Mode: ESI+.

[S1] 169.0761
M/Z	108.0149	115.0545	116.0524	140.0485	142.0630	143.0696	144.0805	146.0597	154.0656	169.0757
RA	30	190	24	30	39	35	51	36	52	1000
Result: The ion is C11H9N2+. This scan alone may not settle the call. tR 155 s.

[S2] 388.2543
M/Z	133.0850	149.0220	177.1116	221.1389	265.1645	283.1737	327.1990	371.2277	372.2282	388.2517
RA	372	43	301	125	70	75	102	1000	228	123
ann	C6H13O3+ (piece *CCOCCOCCO)	-	-	-	-	C12H27O7+ (piece *OCCOCCOCCOCCOCCOCCO)	C14H31O8+ (piece *OCCOCCOCCOCCOCCOCCOCCO)	C16H35O9+	-	precursor
Result: [M+NH4]+ of C16H34O9, probably Octaethylene glycol, OCCOCCOCCOCCOCCOCCOCCOCCO. Class: Organooxygen compounds. tR 157 s.
Possible structures for C16H34O9 [M+NH4]+ (probability): 0.87 Octaethylene glycol, OCCOCCOCCOCCOCCOCCOCCOCCO; 0.13 not listed

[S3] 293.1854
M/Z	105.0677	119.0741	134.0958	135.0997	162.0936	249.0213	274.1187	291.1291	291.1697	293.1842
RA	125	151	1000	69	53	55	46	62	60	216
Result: Small ions: 134.0958 C9H12N+. Formula candidates: C16H25N2O3+ 0.31. tR 159 s.

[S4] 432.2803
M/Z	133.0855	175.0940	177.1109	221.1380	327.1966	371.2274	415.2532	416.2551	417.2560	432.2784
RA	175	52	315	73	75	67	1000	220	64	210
ann	C6H13O3+ (piece *CCOCCOCCO)	-	-	C10H21O5+ (piece *CCOCCOCCOCCOCCO)	-	C16H35O9+ (piece *OCCOCCOCCOCCOCCOCCOCCOCCO)	C18H39O10+	-	-	precursor
Result: [M+NH4]+ of C18H38O10, probably Nonaethylene glycol, OCCOCCOCCOCCOCCOCCOCCOCCOCCO. Class: Organooxygen compounds. tR 160 s.
Possible structures for C18H38O10 [M+NH4]+ (probability): 0.84 Nonaethylene glycol, OCCOCCOCCOCCOCCOCCOCCOCCOCCO; 0.16 not listed

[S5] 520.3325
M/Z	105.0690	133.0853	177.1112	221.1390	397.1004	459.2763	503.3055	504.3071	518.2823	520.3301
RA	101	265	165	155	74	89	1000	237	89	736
ann	C8H9+	C6H13O3+ (piece *CCOCCOCCO)	-	C10H21O5+ (piece *CCOCCOCCOCCOCCO)	-	-	C22H47O12+	-	-	precursor
Result: [M+NH4]+ of C22H46O12, probably undecaethylene glycol, OCCOCCOCCOCCOCCOCCOCCOCCOCCOCCOCCO. Class: Organooxygen compounds. This scan alone may not settle the call. tR 163 s.
Possible structures for C22H46O12 [M+NH4]+ (probability): 0.80 undecaethylene glycol, OCCOCCOCCOCCOCCOCCOCCOCCOCCOCCOCCO; 0.20 not listed

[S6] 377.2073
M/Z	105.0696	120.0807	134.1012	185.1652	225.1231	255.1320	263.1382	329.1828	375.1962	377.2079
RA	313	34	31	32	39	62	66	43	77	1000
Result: Small ions: 120.0807 C8H10N+, 105.0696 C8H9+. tR 165 s.

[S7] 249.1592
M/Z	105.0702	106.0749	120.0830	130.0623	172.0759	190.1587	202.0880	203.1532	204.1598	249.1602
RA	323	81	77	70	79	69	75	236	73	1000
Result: Tentative composition C14H21N2O2+. tR 166 s.

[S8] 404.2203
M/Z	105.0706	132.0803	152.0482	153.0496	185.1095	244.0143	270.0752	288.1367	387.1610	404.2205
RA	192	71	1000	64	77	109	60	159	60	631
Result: Small ions: 132.0803 C9H10N+, 105.0706 C8H9+. tR 167 s.

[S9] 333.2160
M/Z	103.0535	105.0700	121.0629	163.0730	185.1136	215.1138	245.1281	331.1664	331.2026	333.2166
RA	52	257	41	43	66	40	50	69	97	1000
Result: Tentative composition C19H29N2O3+. This scan alone may not settle the call. tR 168 s.

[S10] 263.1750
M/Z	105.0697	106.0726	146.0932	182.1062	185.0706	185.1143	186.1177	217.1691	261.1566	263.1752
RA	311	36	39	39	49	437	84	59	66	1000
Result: Tentative composition C15H23N2O2+. tR 169 s.

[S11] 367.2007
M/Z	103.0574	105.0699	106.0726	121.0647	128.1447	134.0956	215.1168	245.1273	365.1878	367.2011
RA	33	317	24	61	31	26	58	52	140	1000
ann	-	C8H9+	-	C8H9O+	-	C9H12N+	C13H15N2O+	C14H17N2O2+	-	precursor
Result: Tentative composition C22H27N2O3+. tR 169 s.

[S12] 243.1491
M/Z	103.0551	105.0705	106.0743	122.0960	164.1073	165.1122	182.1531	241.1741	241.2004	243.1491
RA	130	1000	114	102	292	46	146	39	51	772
ann	C8H7+	C8H9+	-	C8H12N+	C10H14NO+	-	-	-	-	precursor
Result: C15H19N2O+; most likely C15H18N2O as [M+H]+. No structure assigned. This scan alone may not settle the call. tR 170 s.

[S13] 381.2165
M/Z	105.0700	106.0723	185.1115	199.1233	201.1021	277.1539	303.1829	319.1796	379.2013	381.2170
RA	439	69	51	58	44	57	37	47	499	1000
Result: Tentative composition C23H29N2O3+. tR 170 s.

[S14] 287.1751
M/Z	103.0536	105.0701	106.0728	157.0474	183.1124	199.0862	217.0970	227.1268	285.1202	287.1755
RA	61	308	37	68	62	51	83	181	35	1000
ann	C8H7+	C8H9+	-	-	C9H15N2O2+	C12H11N2O+	C12H13N2O2+	-	-	precursor
Result: C17H23N2O2+; most likely C17H22N2O2 as [M+H]+. No structure assigned. tR 171 s.

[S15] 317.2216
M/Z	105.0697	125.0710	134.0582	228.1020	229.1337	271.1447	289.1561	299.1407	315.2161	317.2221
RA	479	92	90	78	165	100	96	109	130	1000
ann	C8H9+	C6H9N2O+	-	-	C14H17N2O+	-	-	-	-	precursor
Result: C19H29N2O2+; most likely C19H28N2O2 as [M+H]+. No structure assigned. This scan alone may not settle the call. tR 171 s.

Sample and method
Sample origin: Cyanobacteria
Instrument: maXis
Study: Cyanobacteria Plate 32 33 34
